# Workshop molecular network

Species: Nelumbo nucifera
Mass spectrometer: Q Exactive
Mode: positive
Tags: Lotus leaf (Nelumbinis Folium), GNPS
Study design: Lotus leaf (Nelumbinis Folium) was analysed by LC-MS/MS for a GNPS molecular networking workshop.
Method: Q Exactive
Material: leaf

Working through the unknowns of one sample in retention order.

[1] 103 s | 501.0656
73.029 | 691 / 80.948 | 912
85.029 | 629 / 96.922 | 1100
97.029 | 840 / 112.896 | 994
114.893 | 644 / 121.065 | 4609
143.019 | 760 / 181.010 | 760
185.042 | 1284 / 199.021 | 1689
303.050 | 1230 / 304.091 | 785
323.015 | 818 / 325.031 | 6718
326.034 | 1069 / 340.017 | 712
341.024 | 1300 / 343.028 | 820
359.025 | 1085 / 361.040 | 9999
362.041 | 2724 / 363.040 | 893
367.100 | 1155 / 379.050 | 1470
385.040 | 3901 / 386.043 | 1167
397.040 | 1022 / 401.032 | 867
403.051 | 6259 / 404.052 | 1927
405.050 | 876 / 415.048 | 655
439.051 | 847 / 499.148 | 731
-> Candidate ion formulas, none certain: C15H21N2O15S+ 0.08. Low-mass fragments fit 121.065 C8H9O+, 97.029 C5H5O2+, 73.029 C3H5O2+.

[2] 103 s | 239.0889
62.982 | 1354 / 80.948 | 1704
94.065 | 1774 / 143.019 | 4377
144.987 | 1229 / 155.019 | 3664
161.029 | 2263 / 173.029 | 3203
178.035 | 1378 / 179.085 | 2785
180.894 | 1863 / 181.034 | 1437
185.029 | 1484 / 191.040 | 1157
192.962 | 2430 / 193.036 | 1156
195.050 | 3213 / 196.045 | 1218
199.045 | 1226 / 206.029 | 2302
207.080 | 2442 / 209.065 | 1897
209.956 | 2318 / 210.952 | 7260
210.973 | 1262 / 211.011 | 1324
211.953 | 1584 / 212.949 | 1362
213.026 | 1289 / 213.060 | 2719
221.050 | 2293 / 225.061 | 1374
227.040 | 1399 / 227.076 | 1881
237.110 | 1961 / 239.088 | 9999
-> Low-mass fragments fit 94.065 C6H8N+.

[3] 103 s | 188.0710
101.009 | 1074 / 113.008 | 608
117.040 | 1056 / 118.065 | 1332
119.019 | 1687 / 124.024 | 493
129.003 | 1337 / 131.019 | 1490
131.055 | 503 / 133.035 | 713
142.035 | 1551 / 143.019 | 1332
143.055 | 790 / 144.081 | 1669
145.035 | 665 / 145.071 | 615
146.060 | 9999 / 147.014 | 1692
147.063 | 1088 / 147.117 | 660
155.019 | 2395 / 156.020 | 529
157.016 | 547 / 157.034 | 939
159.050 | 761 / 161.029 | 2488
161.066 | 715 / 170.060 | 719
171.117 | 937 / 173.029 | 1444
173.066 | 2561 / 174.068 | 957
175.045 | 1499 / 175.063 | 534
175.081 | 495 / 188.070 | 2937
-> Best ion formula, uncertain: C11H10NO2+. Some main peaks are unassigned, so the spectrum may be mixed.

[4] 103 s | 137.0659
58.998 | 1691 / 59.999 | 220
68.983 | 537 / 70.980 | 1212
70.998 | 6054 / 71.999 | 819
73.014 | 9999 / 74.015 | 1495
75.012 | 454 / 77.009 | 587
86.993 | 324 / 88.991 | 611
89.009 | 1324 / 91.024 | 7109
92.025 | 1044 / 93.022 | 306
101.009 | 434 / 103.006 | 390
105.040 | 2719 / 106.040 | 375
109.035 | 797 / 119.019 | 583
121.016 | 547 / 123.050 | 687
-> Reads as magnesium adduct ion (MgC3H13O4+).

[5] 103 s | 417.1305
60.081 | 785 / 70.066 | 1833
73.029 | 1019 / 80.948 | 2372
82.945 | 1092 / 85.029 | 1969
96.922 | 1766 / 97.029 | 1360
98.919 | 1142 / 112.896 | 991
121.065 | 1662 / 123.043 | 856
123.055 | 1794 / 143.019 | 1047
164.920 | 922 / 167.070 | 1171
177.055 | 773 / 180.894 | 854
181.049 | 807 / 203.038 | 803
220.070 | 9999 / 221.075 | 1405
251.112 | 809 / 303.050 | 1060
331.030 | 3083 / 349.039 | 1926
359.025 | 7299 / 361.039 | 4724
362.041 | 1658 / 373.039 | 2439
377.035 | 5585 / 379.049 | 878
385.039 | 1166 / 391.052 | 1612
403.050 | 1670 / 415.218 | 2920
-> Low-mass fragments fit 123.055 C6H7N2O+, 85.029 C4H5O2+, 70.066 C4H8N+. Commonly read as 85.029 (the acylcarnitine marker), 70.066 (proline immonium), though other structures fit.

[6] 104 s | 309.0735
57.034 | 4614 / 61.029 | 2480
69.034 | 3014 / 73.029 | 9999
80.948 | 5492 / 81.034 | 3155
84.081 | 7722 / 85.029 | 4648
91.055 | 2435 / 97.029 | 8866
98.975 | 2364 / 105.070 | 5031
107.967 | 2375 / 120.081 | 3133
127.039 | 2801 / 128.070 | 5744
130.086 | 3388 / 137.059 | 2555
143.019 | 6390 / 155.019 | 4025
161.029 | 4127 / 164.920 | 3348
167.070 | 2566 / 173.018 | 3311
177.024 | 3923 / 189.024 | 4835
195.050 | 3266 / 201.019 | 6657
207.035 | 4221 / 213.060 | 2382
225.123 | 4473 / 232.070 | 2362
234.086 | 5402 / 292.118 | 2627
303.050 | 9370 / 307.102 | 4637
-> Low-mass fragments fit 97.029 C5H5O2+, 84.081 C5H10N+, 73.029 C3H5O2+. Commonly read as 84.081 (lysine or pipecolate immonium), though other structures fit.

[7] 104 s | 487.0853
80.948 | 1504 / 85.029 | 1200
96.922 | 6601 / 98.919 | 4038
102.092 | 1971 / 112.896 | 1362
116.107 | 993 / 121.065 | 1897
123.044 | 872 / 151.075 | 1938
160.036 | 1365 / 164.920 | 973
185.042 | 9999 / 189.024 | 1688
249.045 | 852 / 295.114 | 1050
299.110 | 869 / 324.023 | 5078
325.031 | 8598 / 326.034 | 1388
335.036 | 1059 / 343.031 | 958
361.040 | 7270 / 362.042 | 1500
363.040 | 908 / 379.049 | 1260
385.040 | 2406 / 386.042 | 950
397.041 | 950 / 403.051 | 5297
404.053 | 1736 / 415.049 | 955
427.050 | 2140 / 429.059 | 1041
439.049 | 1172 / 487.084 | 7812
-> Main product ions: 385.040 C15H13O12+, 361.040 C13H13O12+, 189.024 C3H9O9+, 185.042 C6H10NaO5+, 151.075 C9H11O2+, 121.065 C8H9O+. Best ion formula, uncertain: C21H20NaO12+.

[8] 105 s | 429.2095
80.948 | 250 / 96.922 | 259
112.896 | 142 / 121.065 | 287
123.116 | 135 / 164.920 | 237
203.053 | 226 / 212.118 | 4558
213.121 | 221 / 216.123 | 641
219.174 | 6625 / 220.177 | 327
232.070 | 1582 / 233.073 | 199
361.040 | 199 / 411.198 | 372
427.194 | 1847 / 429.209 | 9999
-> Unknown.

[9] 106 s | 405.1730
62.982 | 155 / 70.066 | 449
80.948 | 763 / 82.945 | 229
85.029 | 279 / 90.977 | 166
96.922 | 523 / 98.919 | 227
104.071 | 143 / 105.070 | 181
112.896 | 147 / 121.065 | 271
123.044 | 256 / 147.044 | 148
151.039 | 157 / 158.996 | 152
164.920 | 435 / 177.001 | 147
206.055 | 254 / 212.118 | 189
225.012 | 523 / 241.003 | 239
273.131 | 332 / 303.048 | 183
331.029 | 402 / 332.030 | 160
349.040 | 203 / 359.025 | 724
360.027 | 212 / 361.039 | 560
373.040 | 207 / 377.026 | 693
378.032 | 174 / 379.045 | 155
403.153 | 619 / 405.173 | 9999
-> Mass differences fit C5H8O4 to 273.131. Low-mass fragments fit 121.065 C8H9O+, 105.070 C8H9+, 85.029 C4H5O2+.

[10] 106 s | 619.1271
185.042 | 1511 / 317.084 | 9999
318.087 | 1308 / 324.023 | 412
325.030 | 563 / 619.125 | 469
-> [M+Na]+ of C26H28O16; a weak lead is Quercetin 3-sambubioside, O=c1c(OC2OC(CO)C(O)C(O)C2OC2OCC(O)C(O)C2O)c(-c2ccc(O)c(O)c2)oc2cc(O)cc(O)c12 or something close to it. Class: Flavonoids.
Structure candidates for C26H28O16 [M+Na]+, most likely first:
0.29 Quercetin 3-sambubioside, O=c1c(OC2OC(CO)C(O)C(O)C2OC2OCC(O)C(O)C2O)c(-c2ccc(O)c(O)c2)oc2cc(O)cc(O)c12
0.05 Quercetin-3-O-vicianoside, O=c1c(OC2OC(COC3OCC(O)C(O)C3O)C(O)C(O)C2O)c(-c2ccc(O)c(O)c2)oc2cc(O)cc(O)c12
0.66 something else

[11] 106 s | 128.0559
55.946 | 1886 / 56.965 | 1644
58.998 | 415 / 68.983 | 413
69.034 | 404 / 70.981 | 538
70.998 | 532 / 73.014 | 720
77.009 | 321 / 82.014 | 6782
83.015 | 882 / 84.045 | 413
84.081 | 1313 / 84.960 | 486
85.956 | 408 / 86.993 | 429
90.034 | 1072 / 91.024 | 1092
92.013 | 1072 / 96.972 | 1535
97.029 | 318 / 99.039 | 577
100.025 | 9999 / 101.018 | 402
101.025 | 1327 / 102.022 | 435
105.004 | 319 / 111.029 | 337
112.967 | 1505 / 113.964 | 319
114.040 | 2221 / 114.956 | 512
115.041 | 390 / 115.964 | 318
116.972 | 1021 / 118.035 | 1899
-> Mass differences fit C2H4 to 100.025, C2H6O to 82.014.

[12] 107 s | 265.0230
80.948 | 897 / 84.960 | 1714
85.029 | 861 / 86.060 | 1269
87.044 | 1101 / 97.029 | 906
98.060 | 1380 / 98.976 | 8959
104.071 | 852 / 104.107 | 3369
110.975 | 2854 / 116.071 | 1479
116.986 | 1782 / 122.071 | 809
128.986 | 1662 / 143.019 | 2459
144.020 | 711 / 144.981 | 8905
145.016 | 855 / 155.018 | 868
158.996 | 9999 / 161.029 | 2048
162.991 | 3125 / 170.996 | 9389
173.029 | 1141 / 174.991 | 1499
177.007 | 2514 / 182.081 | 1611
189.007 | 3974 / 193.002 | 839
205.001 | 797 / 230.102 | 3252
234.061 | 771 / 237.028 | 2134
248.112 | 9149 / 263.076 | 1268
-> Reads as calcium adduct ion (CaC7H13O8+).

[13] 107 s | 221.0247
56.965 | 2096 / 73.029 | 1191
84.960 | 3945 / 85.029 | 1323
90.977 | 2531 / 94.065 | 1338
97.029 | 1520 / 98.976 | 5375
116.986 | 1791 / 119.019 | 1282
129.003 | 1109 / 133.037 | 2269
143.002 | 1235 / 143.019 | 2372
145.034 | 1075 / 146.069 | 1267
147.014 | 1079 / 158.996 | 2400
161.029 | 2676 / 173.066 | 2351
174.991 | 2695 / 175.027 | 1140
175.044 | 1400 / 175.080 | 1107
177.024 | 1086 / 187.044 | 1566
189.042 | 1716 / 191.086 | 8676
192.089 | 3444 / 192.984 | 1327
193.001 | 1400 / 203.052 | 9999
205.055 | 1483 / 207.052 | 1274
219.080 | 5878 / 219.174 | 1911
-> Low-mass fragments fit 97.029 C5H5O2+, 85.029 C4H5O2+, 73.029 C3H5O2+.

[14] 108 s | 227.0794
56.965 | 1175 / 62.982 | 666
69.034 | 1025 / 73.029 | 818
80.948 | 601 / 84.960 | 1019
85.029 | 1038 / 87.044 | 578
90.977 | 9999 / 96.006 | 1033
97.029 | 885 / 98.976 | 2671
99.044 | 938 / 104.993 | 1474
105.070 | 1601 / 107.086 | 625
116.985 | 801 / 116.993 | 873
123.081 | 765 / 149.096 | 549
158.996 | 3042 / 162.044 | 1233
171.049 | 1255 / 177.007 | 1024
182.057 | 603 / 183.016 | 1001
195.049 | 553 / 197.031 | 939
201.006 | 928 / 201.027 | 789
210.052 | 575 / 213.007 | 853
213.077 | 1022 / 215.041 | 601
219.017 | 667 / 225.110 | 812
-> Low-mass fragments fit 105.070 C8H9+, 99.044 C5H7O2+, 85.029 C4H5O2+.

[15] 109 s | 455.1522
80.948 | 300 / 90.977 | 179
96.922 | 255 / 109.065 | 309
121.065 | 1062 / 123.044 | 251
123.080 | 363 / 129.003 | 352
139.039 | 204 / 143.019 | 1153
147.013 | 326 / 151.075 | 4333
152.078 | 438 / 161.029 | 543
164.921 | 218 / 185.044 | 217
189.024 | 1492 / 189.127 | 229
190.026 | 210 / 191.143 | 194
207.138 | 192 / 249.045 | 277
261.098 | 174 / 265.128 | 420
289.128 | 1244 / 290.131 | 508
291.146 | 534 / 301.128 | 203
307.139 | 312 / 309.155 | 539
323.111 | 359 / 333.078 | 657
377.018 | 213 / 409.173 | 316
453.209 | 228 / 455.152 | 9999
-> Best ion formula, uncertain: C19H28NaO11+. A better scan would help confirm this.

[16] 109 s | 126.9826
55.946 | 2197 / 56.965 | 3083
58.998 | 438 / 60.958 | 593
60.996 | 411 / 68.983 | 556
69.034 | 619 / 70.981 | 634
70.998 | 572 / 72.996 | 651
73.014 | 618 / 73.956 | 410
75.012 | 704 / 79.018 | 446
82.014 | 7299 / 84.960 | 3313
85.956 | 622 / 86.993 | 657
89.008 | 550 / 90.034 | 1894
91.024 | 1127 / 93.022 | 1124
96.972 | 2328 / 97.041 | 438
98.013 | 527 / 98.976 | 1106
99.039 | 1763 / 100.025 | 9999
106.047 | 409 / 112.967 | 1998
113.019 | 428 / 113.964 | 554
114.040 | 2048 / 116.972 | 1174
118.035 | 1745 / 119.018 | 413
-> Mass differences fit CH2O to 96.972.
